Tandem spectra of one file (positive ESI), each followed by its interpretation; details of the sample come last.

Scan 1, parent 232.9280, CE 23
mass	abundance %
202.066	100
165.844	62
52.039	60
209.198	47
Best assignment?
Tentative composition C5H3ClNaO5S+. This ion alone may not settle the call. Eluted at 60 s.

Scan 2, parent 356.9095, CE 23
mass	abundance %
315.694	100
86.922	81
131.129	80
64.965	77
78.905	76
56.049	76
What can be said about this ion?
Reads as inorganic or metal-containing ion. Eluted at 39 s.

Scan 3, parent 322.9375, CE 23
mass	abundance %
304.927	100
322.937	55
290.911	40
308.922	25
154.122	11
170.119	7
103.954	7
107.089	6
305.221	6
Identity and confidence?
Reads as inorganic or metal-containing ion. Eluted at 109 s.

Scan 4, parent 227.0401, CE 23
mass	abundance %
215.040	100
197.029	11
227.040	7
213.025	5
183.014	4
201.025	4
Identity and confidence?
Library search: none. Formula candidates: C7H15O4S2+, score 0.19; C10H12ClN2S+, score 0.10. The spectrum may be mixed. Eluted at 111 s.

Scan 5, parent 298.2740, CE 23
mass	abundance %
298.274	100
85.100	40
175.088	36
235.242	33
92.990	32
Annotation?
Composition C18H36NO2+; not identified further. A better scan would help confirm this. Eluted at 124 s.
Assigned peaks: m/z 85.100 C6H13+; m/z 235.242 C17H31+ (loss of CH5NO2); m/z 298.274 C18H36NO2+ precursor
Candidates, with the chance of each: 0.05 Chaulmoogric Acid, O=C(O)CCCCCCCCCCCCC1C=CCC1 as [M+NH4]+; 0.05 6-[(Z)-tridec-4-enyl]oxan-2-one, CCCCCCCCC=CCCCC1CCCC(=O)O1 as [M+NH4]+; 0.03 12-oxooctadecanamide, CCCCCCC(=O)CCCCCCCCCCC(N)=O as [M+H]+; 0.87 not listed

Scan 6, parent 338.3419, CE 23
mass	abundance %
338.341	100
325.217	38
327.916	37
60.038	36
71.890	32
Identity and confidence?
Composition C22H44NO+; not identified further. A better scan would help confirm this. Some main peaks are unassigned, so the spectrum may be mixed. Eluted at 73 s.

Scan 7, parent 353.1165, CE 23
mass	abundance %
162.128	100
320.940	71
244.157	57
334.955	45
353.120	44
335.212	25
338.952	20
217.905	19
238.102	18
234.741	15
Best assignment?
Composition C16H21N2O5S+; not identified further. This ion alone may not settle the call. Eluted at 102 s.

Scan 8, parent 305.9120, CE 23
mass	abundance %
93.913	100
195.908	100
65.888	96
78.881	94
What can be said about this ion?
Reads as inorganic or metal-containing ion. Eluted at 48 s.

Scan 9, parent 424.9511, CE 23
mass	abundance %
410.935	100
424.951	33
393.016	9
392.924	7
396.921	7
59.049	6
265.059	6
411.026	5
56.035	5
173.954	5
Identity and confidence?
Reads as inorganic or metal-containing ion. The spectrum may be mixed. Eluted at 114 s.

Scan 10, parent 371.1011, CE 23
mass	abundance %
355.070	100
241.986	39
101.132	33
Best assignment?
Reads as siloxane background ion. A better scan would help confirm this. Eluted at 26 s.

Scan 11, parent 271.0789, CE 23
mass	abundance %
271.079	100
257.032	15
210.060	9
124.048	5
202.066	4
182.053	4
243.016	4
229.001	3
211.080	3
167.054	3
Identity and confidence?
Tentative composition C10H16NaO7+. Possibly formed in the source. Eluted at 106 s.

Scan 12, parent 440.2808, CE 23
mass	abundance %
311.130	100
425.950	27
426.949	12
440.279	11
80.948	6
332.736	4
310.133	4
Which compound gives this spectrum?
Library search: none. No formula scored well. Eluted at 120 s.

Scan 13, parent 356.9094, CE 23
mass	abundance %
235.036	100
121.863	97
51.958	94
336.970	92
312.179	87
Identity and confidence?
Reads as inorganic or metal-containing ion. Eluted at 72 s.

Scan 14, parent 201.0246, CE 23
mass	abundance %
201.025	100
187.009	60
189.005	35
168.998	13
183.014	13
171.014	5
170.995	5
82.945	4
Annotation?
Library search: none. No formula scored well. Mass differences fit H2O to 183.014, CH4O to 168.998. Eluted at 105 s.

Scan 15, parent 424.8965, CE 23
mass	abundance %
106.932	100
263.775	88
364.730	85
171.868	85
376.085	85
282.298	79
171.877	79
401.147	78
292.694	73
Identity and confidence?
Reads as inorganic or metal-containing ion. The spectrum may be mixed. Eluted at 20 s.

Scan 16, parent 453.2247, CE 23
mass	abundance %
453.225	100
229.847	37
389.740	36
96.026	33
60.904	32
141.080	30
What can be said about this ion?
Tentative composition C25H34NaO6+. Some main peaks are unassigned, so the spectrum may be mixed. Eluted at 28 s.

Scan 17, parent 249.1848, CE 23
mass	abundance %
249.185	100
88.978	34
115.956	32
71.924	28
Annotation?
Tentative composition C16H25O2+. Eluted at 19 s.

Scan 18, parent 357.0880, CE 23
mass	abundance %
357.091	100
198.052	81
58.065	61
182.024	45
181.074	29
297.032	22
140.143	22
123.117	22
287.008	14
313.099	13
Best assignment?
[M+Na]+ of C16H18N2O4S; a weak lead is Penicillin G, CC1(C)SC2C(NC(=O)Cc3ccccc3)C(=O)N2C1C(=O)O or something close to it. The spectrum may be mixed. Eluted at 97 s.
Assigned peaks: m/z 58.065 C3H8N+; m/z 123.117 C9H15+; m/z 181.074 C10H10N2Na+; m/z 198.052 C10H9NNaO2+; m/z 313.099 C15H18N2NaO2S+ (loss of CO2); m/z 357.091 C16H18N2NaO4S+ precursor
Candidates for C16H18N2O4S [M+Na]+, with the chance of each: 0.46 Penicillin G, CC1(C)SC2C(NC(=O)Cc3ccccc3)C(=O)N2C1C(=O)O; 0.08 benzylpenillic acid, CC1(C)SC2C(C(=O)O)N=C(Cc3ccccc3)N2C1C(=O)O; 0.06 CC1(C)SC(C2N=C(Cc3ccccc3)OC2=O)NC1C(=O)O; 0.05 COC1(N=Cc2ccccc2)C(=O)N2C(C(=O)O)C(C)(C)SC21; 0.03 CC(C)(S)C1C(=O)OC2C(NC(=O)Cc3ccccc3)C(=O)N21; 0.32 not listed

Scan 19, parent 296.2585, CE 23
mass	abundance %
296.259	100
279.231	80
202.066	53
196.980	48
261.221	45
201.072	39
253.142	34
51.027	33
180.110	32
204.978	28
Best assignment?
Tentative composition C18H34NO2+. Eluted at 127 s.

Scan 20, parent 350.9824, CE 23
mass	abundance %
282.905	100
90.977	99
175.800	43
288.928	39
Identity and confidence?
Reads as inorganic or metal-containing ion. Eluted at 50 s.

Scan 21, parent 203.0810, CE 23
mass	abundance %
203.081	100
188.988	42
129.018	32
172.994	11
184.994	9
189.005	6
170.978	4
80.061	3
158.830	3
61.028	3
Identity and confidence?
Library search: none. No formula scored well. Eluted at 112 s.

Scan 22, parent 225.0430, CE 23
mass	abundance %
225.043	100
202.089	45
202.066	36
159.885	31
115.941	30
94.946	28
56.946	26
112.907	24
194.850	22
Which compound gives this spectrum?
Reads as inorganic or metal-containing ion. The spectrum may be mixed. Eluted at 51 s.

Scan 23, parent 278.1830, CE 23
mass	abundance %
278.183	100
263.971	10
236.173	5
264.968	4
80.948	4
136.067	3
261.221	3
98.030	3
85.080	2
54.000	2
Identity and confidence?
Tentative composition C17H25O3+. The selected precursor is its M+1 isotope peak. Eluted at 121 s.

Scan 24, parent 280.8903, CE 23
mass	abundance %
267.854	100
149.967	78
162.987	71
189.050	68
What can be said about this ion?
Reads as inorganic or metal-containing ion. The spectrum may be mixed. Eluted at 85 s.

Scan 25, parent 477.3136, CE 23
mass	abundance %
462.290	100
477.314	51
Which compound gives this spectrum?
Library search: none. Formula candidates: C28H46O4P+, score 0.10. Eluted at 100 s.

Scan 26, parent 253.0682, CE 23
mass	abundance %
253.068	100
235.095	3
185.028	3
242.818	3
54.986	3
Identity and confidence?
Tentative composition C10H14NaO6+. Possibly formed in the source. Eluted at 103 s.

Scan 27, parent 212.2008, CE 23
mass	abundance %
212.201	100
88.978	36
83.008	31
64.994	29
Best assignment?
Tentative composition C13H26NO+. Eluted at 55 s.

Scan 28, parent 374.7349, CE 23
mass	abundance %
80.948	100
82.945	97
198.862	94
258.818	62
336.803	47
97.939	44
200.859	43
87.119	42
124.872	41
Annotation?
Reads as inorganic or metal-containing ion. Eluted at 89 s.

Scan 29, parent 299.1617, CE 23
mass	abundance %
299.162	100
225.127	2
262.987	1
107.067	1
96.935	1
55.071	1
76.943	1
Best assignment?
Tentative composition C17H24NaO3+. This ion alone may not settle the call. Eluted at 117 s.

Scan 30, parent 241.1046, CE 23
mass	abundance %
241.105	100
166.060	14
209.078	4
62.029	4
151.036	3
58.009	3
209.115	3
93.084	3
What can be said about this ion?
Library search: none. Formula candidates: C10H18NaO5+, score 0.12. Mass differences fit CH4O to 209.078. Eluted at 107 s.

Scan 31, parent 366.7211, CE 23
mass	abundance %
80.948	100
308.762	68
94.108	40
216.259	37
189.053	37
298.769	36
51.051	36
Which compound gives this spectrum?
Reads as inorganic or metal-containing ion. A better scan would help confirm this. Eluted at 86 s.

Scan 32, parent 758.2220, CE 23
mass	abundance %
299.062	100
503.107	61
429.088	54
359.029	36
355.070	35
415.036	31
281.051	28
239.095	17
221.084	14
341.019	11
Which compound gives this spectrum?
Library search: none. No formula scored well. Eluted at 42 s.

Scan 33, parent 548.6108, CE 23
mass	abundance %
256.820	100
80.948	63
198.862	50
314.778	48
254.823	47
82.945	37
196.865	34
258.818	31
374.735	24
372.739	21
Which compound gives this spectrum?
Reads as inorganic or metal-containing ion. Eluted at 88 s.

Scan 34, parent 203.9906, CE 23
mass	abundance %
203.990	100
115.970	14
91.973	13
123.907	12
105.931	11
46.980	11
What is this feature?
Reads as inorganic or metal-containing ion. Eluted at 57 s.

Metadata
Source: Homo sapiens
Mass spectrometer: Thermo Orbitrap Exploris 240
Study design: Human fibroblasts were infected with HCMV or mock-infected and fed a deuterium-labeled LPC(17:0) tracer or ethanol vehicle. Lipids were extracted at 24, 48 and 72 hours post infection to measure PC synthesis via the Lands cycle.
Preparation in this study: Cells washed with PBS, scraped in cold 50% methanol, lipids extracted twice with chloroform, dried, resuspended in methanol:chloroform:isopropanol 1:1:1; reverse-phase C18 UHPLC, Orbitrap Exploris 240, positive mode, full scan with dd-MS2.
Material: cultured fibroblast cells
Time: 72 hours post infection
Strain: HFF-hTERT fibroblasts
Treatment: mock infection
Study: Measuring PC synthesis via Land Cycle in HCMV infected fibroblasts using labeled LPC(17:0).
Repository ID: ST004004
